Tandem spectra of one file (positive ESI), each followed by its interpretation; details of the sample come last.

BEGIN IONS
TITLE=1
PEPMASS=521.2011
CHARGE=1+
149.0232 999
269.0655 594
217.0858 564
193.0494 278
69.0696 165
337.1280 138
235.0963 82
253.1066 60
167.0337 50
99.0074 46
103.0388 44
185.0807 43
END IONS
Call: Best ion formula, uncertain: C26H33O11+. Retention time: 906 s.
Peak assignments: 69.0696 C5H9+ | 99.0074 C4H3O3+ | 103.0388 C4H7O3+ | 149.0232 C8H5O3+ | 167.0337 C8H7O4+ | 185.0807 C9H13O4+ | 193.0494 C10H9O4+ | 217.0858 C13H13O3+ | 235.0963 C13H15O4+ | 253.1066 C13H17O5+ | 269.0655 C12H13O7+ | 337.1280 C17H21O7+ loss of C9H12O4

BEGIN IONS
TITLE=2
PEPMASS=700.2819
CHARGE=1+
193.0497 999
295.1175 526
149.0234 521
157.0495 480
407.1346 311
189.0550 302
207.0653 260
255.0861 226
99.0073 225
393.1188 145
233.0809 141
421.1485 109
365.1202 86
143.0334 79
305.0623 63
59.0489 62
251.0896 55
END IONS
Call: Best ion formula, uncertain: C32H46NO16+. Retention time: 925 s.
Peak assignments: 59.0489 C3H7O+ | 99.0073 C4H3O3+ | 143.0334 C6H7O4+ | 149.0234 C8H5O3+ | 157.0495 C7H9O4+ | 189.0550 C11H9O3+ | 193.0497 C10H9O4+ | 207.0653 C11H11O4+ | 233.0809 C13H13O4+ | 255.0861 C12H15O6+ | 295.1175 C15H19O6+ | 393.1188 C19H21O9+ | 407.1346 C20H23O9+ | 421.1485 C21H25O9+

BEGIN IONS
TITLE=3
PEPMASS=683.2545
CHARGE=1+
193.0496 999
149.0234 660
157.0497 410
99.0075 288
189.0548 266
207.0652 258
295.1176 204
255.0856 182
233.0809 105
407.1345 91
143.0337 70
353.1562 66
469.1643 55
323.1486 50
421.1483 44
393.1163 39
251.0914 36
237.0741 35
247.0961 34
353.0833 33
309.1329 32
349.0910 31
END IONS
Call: Best ion formula, uncertain: C32H43O16+. Retention time: 933 s.
Peak assignments: 99.0075 C4H3O3+ | 143.0337 C6H7O4+ | 149.0234 C8H5O3+ | 157.0497 C7H9O4+ | 189.0548 C11H9O3+ | 193.0496 C10H9O4+ | 207.0652 C11H11O4+ | 233.0809 C13H13O4+ | 255.0856 C12H15O6+ | 295.1176 C15H19O6+ | 323.1486 C17H23O6+ | 407.1345 C20H23O9+ | 421.1483 C21H25O9+

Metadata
Source given for the study: environmental samples
Acquired on: Q Exactive
Preparation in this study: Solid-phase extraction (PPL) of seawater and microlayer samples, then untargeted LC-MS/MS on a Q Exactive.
Setting: seaspray mesocosm
Extract: solid-phase extraction (PPL)
Material: filter
Study: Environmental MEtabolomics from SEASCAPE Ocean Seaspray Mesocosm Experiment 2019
